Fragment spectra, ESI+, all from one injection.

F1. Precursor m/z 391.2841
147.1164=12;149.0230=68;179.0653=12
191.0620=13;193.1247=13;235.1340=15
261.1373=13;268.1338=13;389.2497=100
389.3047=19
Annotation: Tentative composition C24H39O4+. A better scan would help confirm this. Some main peaks are unassigned, so the spectrum may be mixed. Elutes at 553 s.

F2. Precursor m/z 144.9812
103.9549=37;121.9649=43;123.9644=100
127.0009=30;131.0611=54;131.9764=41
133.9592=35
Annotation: Reads as inorganic or metal-containing ion. Elutes at 456 s.

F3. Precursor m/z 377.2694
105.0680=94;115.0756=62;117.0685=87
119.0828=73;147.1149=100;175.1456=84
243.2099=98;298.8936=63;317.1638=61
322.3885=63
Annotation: Tentative composition C23H37O4+. Some main peaks are unassigned, so the spectrum may be mixed. Elutes at 387 s.

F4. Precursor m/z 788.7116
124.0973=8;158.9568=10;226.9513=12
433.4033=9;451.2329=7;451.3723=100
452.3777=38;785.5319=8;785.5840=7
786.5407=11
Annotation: Tentative composition C50H94NO5+. Some main peaks are unassigned, so the spectrum may be mixed. Elutes at 559 s.

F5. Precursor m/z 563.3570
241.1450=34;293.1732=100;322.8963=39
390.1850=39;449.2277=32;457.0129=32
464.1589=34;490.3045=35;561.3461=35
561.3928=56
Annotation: Tentative composition C30H52NaO8+. A better scan would help confirm this. Some main peaks are unassigned, so the spectrum may be mixed. Elutes at 437 s.

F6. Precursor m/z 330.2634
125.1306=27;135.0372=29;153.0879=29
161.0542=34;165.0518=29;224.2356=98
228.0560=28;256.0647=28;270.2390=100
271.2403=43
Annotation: Tentative composition C18H36NO4+. Some main peaks are unassigned, so the spectrum may be mixed. Elutes at 364 s.

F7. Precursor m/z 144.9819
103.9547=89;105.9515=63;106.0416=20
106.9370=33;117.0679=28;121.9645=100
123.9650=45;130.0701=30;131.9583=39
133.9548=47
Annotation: Reads as inorganic or metal-containing ion. Elutes at 774 s.

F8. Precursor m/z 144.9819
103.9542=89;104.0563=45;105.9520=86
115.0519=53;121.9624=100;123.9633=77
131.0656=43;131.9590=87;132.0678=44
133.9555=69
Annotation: Reads as inorganic or metal-containing ion. Elutes at 588 s.

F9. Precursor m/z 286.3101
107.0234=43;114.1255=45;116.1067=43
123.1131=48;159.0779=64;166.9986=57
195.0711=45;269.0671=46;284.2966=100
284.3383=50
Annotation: Tentative composition C18H40NO+. Some main peaks are unassigned, so the spectrum may be mixed. Elutes at 520 s.

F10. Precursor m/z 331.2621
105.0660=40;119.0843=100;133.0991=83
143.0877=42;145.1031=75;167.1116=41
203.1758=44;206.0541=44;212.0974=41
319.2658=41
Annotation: Tentative composition C22H35O2+. A better scan would help confirm this. Some main peaks are unassigned, so the spectrum may be mixed. Elutes at 494 s.

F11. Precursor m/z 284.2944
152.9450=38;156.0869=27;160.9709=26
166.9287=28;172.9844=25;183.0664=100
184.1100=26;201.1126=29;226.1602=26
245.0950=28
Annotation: Tentative composition C18H38NO+. Some main peaks are unassigned, so the spectrum may be mixed. Elutes at 316 s.

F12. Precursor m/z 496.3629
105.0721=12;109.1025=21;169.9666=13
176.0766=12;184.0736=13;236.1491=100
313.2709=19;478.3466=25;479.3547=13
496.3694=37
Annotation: Tentative composition C28H50NO6+. Elutes at 384 s.
Assigned peaks: 313.2709 = C19H37O3+ | 236.1491 = C10H22NO5+ | 109.1025 = C8H13+

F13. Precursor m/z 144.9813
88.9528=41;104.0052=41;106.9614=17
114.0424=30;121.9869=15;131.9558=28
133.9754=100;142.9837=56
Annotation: Tentative composition C2H7ClO3P+. Some main peaks are unassigned, so the spectrum may be mixed. Elutes at 269 s.

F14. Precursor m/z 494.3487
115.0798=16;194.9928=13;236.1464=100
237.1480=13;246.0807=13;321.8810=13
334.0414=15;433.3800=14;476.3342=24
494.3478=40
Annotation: Tentative composition C28H48NO6+. Some main peaks are unassigned, so the spectrum may be mixed. Elutes at 375 s.

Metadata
The study covers: Acropora, Porites
MS platform: maXis
Sample: method: maXis qTOF positive mode; setting: Millennium island; extract: 70% methanol; material: coral or algae tissue disc; transect sample: C
Project: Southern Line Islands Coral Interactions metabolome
